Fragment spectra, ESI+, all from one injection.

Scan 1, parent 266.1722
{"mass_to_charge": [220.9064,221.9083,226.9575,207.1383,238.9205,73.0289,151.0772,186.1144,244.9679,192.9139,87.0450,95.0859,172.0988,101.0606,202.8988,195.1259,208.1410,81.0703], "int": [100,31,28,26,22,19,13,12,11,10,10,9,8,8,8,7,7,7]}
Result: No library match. No confident formula. Fragments with one fitting formula: 101.0606 C5H9O2+, 95.0859 C7H11+, 87.0450 C4H7O2+, 81.0703 C6H9+, 73.0289 C3H5O2+. Elutes at 3.6 min.

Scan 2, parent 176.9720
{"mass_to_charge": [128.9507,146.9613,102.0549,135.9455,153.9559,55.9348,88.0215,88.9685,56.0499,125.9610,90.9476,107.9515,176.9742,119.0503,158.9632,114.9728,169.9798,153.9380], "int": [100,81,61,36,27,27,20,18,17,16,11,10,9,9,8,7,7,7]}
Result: Likely inorganic or metal-containing ion. Confidence 0.80. Elutes at 3.6 min.

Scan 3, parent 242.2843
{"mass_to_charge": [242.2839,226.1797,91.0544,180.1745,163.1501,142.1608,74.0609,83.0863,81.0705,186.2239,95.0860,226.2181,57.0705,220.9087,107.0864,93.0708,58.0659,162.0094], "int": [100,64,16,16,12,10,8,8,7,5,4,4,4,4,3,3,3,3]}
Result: Composition C16H36N+; not identified further. This scan alone may not settle the call. Elutes at 3.7 min.

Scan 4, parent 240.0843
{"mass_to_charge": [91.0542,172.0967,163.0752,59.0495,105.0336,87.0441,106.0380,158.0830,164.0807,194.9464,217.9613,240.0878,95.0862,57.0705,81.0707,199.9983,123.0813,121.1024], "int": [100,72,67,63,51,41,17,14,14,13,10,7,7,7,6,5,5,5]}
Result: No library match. No confident formula. Fragments with one fitting formula: 87.0441 C4H7O2+, 81.0707 C6H9+, 59.0495 C3H7O+, 57.0705 C4H9+. Elutes at 3.7 min.

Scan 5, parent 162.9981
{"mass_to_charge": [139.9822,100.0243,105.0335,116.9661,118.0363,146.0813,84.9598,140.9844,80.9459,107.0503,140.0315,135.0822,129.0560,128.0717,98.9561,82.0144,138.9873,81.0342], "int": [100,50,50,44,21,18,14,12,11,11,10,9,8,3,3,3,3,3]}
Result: Likely inorganic or metal-containing ion. This scan alone may not settle the call. Confidence 0.77. Elutes at 3.7 min.

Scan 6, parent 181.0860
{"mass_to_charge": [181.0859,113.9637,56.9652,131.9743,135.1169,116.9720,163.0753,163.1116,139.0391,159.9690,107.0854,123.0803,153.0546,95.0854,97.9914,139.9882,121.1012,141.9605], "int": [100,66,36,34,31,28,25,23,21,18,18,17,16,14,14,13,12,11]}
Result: Composition C10H13O3+; not identified further. Elutes at 3.7 min.

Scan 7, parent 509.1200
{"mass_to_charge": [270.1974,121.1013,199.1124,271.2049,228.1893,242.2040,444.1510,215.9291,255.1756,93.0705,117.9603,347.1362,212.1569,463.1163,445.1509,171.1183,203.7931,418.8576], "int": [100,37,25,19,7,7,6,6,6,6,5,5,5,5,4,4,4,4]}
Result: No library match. No confident formula. Fragments with one fitting formula: 121.1013 C9H13+, 93.0705 C7H9+. Elutes at 3.7 min.

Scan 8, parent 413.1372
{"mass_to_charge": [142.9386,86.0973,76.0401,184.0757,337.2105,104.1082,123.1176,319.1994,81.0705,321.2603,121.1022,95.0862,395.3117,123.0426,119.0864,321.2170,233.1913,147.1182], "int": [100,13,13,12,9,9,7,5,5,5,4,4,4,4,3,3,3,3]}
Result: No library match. No confident formula. Fragments with one fitting formula: 123.1176 C9H15+, 86.0973 C5H12N+, 81.0705 C6H9+, 76.0401 C2H6NO2+. Elutes at 3.8 min.

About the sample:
Organism: Homo sapiens
Instrument: Q Exactive
Preparation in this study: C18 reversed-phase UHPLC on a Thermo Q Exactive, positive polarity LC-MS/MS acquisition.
Material: blood plasma
Method: C18 RP-UHPLC, positive mode, Q Exactive
Dataset: ONR HumanStudy
Accession: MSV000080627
